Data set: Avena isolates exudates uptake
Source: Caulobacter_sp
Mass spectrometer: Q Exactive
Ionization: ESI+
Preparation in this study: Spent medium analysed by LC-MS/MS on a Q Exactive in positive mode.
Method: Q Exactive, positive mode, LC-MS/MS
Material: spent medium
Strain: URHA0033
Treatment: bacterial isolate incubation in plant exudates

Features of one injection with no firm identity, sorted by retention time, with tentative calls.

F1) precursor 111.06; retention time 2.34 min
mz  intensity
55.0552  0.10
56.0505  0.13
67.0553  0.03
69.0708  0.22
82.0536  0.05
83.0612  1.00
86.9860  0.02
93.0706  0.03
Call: No annotation.

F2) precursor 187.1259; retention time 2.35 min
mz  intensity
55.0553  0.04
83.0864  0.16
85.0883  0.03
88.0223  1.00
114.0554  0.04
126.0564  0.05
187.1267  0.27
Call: By mass alone: 83.0864 C6H11+.

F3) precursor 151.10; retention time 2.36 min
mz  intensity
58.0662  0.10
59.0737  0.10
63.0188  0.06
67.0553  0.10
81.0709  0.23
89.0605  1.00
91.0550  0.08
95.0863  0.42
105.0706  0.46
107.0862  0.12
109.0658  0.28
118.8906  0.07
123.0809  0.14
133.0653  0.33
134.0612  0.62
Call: By mass alone: 109.0658 C7H9O+, 107.0862 C8H11+, 105.0706 C8H9+, 95.0863 C7H11+, 91.0550 C7H7+, 81.0709 C6H9+, 58.0662 C3H8N+.

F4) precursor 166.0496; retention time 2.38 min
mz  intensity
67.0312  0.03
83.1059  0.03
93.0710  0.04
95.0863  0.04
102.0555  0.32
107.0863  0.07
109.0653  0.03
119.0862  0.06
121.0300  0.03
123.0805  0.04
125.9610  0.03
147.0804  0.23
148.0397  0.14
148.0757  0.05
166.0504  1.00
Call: By mass alone: 102.0555 C4H8NO2+.

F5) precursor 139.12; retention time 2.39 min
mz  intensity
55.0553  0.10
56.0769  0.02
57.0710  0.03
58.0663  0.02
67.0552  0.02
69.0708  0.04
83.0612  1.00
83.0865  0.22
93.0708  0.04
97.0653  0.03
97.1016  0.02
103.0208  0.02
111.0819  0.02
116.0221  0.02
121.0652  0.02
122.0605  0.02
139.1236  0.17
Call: No annotation.

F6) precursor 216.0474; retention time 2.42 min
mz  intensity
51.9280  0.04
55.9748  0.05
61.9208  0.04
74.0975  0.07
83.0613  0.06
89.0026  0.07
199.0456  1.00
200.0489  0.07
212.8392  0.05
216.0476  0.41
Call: No confident match or formula.

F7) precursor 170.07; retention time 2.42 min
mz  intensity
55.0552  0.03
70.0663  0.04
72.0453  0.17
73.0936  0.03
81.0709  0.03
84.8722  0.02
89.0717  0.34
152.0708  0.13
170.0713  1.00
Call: By mass alone: 89.0717 C3H9N2O+.

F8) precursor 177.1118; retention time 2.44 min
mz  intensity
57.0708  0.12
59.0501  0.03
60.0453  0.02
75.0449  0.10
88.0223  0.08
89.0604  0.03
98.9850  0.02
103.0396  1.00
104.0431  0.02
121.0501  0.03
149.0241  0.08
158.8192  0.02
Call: By mass alone: 103.0396 C4H7O3+, 75.0449 C3H7O2+, 57.0708 C4H9+.

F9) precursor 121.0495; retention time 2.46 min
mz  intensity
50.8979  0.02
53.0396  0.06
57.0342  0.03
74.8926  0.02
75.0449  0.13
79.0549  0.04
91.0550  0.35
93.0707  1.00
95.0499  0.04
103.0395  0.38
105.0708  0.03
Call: By mass alone: 103.0395 C4H7O3+, 75.0449 C3H7O2+, 53.0396 C4H5+.

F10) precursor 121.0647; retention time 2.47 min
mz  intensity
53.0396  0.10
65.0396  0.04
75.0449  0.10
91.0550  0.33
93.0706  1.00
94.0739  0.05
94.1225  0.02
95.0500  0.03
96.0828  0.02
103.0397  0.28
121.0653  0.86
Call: By mass alone: 93.0706 C7H9+, 91.0550 C7H7+, 53.0396 C4H5+. Often a marker: 91.0550 (benzyl or tropylium); isomers are possible.

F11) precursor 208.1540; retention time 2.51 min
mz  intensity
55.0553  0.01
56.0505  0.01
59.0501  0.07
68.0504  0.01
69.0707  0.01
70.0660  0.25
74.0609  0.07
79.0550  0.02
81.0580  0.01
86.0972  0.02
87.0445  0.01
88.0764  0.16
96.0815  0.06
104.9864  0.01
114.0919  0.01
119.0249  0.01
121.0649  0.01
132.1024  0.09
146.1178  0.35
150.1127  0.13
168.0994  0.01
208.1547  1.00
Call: By mass alone: 150.1127 C6H16NO3+, 88.0764 C4H10NO+, 86.0972 C5H12N+, 74.0609 C3H8NO+, 59.0501 C3H7O+.

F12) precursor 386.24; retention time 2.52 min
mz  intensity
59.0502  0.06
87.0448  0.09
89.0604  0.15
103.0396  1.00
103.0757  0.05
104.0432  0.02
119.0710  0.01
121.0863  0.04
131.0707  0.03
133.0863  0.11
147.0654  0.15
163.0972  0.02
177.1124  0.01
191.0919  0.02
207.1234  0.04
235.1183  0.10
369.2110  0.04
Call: By mass alone: 103.0396 C4H7O3+, 89.0604 C4H9O2+, 87.0448 C4H7O2+, 59.0502 C3H7O+. Often a marker: 89.0604 (polyethylene glycol unit); isomers are possible.

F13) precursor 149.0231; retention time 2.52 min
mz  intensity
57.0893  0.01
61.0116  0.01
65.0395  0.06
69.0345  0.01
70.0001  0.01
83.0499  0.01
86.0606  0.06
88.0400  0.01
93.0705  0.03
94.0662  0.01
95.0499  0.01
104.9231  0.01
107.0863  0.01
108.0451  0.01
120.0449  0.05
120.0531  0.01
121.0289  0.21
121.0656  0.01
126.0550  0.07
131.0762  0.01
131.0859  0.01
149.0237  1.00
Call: By mass alone: 86.0606 C4H8NO+, 69.0345 C4H5O+, 65.0395 C5H5+.

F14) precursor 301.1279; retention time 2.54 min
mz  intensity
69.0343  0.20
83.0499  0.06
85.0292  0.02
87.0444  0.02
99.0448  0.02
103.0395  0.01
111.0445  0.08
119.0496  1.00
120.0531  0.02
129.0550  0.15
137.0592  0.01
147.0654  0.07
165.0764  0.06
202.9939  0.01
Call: By mass alone: 83.0499 C5H7O+, 69.0343 C4H5O+.

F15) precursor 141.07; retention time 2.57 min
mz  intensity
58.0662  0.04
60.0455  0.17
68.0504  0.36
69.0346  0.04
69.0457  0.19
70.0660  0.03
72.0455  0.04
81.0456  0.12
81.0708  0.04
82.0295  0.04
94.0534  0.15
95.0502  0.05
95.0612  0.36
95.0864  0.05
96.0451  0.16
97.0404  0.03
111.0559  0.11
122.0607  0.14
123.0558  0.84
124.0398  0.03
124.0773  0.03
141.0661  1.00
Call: No annotation.
